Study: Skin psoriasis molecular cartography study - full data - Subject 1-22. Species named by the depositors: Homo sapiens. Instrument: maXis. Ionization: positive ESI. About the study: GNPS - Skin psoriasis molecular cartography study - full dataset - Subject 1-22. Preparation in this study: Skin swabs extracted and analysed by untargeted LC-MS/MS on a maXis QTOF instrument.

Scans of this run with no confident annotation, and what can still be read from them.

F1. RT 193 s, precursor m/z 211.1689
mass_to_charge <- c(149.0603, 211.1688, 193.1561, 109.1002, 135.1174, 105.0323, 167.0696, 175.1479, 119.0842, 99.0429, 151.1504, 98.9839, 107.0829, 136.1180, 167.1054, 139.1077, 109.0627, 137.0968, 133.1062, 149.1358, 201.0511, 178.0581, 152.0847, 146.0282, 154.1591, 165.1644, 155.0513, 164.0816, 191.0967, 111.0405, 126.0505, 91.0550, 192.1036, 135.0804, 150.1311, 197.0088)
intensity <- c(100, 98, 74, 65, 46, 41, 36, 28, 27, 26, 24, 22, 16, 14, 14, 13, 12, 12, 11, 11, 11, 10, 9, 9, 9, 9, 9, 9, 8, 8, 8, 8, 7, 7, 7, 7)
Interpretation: The ion is C13H23O2+. Possibly formed in the source.

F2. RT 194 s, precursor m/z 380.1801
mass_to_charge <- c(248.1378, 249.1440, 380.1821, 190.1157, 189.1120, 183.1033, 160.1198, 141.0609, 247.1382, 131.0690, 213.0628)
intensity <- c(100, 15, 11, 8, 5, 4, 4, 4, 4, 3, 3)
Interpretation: [M+H]+ of C18H25N3O6; best candidate, uncertain: CCCCCC(=O)Cc1cnc2ccn(C3OC(CO)C(O)C3O)c(=O)n12.
Assigned peaks: 189.1120 C9H17O4+; 248.1378 C13H18N3O2+; 380.1821 C18H26N3O6+ precursor
Chance of each structure for C18H25N3O6 [M+H]+: CCCCCC(=O)Cc1cnc2ccn(C3OC(CO)C(O)C3O)c(=O)n12, p=57%; other, p=43%

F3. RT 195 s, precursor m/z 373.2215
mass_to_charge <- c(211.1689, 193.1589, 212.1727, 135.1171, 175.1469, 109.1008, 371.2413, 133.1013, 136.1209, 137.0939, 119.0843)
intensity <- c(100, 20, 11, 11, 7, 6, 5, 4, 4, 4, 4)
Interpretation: Tentatively CC1=C(CCC(C)OC2OC(CO)C(O)C(O)C2O)C(C)(C)CC(=O)C1 or a related isomer (C19H32O7, [M+H]+). Likely class: Fatty Acyls.
Assigned peaks: 109.1008 C8H13+; 133.1013 C10H13+; 135.1171 C10H15+; 175.1469 C13H19+; 193.1589 C13H21O+; 211.1689 C13H23O2+
Chance of each structure for C19H32O7 [M+H]+: CC1=C(CCC(C)OC2OC(CO)C(O)C(O)C2O)C(C)(C)CC(=O)C1, p=55%; other, p=45%

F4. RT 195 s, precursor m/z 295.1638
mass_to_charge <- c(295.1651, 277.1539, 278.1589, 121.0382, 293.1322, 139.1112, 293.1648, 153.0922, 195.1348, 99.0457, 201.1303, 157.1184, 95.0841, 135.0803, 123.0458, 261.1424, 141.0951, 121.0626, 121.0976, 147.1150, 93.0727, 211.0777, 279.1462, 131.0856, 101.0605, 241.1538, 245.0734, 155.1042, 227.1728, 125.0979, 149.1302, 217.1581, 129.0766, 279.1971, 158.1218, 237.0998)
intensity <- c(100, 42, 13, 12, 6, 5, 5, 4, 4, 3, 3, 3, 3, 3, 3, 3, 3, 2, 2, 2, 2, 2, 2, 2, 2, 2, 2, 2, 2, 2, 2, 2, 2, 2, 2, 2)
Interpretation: Likely formula C15H22N2O4 ([M+H]+, ion C15H23N2O4+). A better scan would help confirm this.
Assigned peaks: 101.0605 C5H9O2+; 121.0976 C4H13N2O2+; 131.0856 C10H11+; 135.0803 C9H11O+; 139.1112 C9H15O+; 195.1348 C7H19N2O4+; 241.1538 C12H21N2O3+ loss of C3H2O; 277.1539 C15H21N2O3+ loss of H2O; 295.1651 C15H23N2O4+ precursor

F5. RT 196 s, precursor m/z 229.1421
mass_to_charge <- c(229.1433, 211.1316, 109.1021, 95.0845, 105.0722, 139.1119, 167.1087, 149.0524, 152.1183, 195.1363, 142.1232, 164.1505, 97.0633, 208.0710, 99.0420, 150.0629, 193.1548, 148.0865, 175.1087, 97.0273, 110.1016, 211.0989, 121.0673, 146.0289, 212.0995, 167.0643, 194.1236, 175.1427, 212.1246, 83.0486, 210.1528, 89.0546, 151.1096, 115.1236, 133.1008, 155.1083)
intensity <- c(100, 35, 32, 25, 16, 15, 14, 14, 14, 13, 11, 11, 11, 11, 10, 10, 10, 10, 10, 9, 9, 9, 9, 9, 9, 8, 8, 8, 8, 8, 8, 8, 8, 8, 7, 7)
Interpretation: The ion is C12H21O4+. A better scan would help confirm this.

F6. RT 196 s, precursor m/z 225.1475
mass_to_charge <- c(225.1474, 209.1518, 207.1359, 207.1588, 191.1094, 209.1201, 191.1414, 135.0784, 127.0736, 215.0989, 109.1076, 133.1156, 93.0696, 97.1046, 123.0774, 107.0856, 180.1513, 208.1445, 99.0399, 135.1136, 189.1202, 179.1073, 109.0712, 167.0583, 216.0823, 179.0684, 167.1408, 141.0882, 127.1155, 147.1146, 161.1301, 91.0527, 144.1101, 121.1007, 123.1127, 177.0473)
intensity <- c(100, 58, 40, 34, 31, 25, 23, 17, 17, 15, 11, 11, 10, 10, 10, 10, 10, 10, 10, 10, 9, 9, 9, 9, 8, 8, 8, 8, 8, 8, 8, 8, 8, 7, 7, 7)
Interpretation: Tentative composition C13H21O3+.

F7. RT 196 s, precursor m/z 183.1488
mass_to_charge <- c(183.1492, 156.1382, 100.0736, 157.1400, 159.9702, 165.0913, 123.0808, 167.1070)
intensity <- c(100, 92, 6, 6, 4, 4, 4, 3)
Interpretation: The ion is C10H19N2O+. A better scan would help confirm this.
Assigned peaks: 123.0808 C8H11O+ loss of C2H8N2; 156.1382 C9H18NO+ loss of HCN; 183.1492 C10H19N2O+ precursor

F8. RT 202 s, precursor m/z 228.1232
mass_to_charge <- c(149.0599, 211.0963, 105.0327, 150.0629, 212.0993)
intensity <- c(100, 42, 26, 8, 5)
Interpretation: [M+NH4]+ of C11H14O4, probably 2-(2-Hydroxyethoxy)ethyl benzoate, O=C(OCCOCCO)c1ccccc1.
Assigned peaks: 105.0327 C7H5O+ benzoyl; 149.0599 C9H9O2+ (piece *CCOC(=O)c1ccccc1); 211.0963 C11H15O4+ loss of NH3
Chance of each structure for C11H14O4 [M+NH4]+: 2-(2-Hydroxyethoxy)ethyl benzoate, O=C(OCCOCCO)c1ccccc1, p=81%; other, p=19%

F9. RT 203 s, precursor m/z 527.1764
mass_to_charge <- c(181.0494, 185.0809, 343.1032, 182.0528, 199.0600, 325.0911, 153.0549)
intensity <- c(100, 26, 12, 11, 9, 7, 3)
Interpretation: Tentatively COc1cc(C(=O)OCC2OC(Oc3cc(OC)c(OC)c(OC)c3)C(O)C(O)C2O)cc(OC)c1O or a related isomer (C24H30O13, [M+H]+). Likely class: Tannins.
Assigned peaks: 181.0494 C9H9O4+; 185.0809 C9H13O4+; 199.0600 C9H11O5+; 325.0911 C15H17O8+; 343.1032 C15H19O9+
Chance of each structure for C24H30O13 [M+H]+: COc1cc(C(=O)OCC2OC(Oc3cc(OC)c(OC)c(OC)c3)C(O)C(O)C2O)cc(OC)c1O, p=12%; COc1cc(OC)c(OC2OC(COC(=O)c3cc(OC)c(O)c(OC)c3)C(O)C(O)C2O)c(OC)c1 (in silico), p=4%; other, p=84%

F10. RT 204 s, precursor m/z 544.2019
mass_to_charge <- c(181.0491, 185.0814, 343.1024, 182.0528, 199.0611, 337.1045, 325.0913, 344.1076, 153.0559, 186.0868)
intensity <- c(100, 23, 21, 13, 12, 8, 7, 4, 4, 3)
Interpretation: Tentatively COc1cc(C(=O)OCC2OC(Oc3cc(OC)c(OC)c(OC)c3)C(O)C(O)C2O)cc(OC)c1O or a related isomer (C24H30O13, [M+NH4]+). Likely class: Tannins.
Assigned peaks: 181.0491 C9H9O4+; 185.0814 C9H13O4+; 199.0611 C9H11O5+; 325.0913 C15H17O8+; 343.1024 C15H19O9+
Chance of each structure for C24H30O13 [M+NH4]+: COc1cc(C(=O)OCC2OC(Oc3cc(OC)c(OC)c(OC)c3)C(O)C(O)C2O)cc(OC)c1O, p=38%; other, p=62%

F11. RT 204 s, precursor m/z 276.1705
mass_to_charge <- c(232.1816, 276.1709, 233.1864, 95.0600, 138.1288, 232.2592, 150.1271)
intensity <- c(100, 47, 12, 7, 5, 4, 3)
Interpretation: The ion is C15H22N3O2+. A better scan would help confirm this.
Assigned peaks: 95.0600 C5H7N2+; 138.1288 C9H16N+; 232.1816 C14H22N3+ loss of CO2; 276.1709 C15H22N3O2+ precursor
Chance of each structure for C15H21N3O2 [M+H]+: CCCCCc1cccn1C(Cc1cnc[nH]1)C(=O)O (in silico), p=10%; other, p=90%

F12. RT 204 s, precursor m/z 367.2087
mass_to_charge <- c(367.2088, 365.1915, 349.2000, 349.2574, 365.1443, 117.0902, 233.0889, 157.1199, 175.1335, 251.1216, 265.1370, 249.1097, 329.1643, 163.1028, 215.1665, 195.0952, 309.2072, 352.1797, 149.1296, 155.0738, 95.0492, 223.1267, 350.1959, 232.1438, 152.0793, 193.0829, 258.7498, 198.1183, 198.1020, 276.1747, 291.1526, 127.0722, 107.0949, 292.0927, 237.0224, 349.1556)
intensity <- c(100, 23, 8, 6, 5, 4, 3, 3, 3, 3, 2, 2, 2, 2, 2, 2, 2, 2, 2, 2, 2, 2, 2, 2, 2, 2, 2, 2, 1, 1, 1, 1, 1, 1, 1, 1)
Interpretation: Tentative composition C18H32NaO6+.

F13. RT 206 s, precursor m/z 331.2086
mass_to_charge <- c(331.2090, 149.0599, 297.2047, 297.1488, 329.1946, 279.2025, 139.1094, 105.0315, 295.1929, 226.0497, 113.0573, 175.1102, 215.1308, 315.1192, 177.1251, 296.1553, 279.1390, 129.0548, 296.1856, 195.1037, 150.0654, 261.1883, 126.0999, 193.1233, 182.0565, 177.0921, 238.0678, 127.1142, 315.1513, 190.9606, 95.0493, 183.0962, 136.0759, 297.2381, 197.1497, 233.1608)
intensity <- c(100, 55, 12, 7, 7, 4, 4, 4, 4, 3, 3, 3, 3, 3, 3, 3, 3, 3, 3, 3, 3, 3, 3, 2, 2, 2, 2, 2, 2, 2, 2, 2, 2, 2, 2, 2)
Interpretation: Tentative composition C15H32NaO6+. Another ion of the same compound would help confirm this.

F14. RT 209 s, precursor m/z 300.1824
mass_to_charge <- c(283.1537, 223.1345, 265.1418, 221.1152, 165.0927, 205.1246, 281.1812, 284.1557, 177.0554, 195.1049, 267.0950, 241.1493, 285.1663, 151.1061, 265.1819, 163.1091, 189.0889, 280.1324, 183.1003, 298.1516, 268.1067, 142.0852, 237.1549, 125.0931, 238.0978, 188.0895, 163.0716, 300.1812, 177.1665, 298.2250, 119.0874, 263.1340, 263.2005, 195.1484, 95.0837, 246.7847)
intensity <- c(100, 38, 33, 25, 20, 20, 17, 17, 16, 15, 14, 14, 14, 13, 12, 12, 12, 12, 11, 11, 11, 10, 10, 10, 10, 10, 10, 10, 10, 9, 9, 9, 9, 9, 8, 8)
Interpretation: Tentative composition C15H26NO5+. A better scan would help confirm this.

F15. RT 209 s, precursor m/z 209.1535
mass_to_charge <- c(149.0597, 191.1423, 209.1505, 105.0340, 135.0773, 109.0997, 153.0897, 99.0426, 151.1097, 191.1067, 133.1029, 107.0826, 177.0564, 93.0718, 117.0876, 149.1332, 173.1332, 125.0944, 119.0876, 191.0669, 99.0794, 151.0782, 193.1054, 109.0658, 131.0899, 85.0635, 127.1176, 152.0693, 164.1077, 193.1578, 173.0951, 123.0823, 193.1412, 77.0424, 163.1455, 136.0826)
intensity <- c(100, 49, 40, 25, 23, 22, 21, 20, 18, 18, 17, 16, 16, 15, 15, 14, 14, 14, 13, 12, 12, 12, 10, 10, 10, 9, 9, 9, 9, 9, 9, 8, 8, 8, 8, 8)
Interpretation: The ion is C13H21O2+. Some main peaks are unassigned, so the spectrum may be mixed.

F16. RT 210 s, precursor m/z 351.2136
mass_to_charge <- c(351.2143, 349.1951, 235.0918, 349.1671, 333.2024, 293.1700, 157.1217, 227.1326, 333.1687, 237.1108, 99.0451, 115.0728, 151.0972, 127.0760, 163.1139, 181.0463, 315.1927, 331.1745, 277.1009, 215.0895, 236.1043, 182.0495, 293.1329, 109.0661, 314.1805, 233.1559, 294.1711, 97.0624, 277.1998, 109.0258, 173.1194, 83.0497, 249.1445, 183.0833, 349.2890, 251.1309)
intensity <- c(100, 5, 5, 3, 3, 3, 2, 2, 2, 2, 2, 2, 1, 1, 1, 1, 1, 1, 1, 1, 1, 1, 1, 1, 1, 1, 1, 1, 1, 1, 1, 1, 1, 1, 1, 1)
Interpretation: Tentative composition C20H31O5+. A better scan would help confirm this.
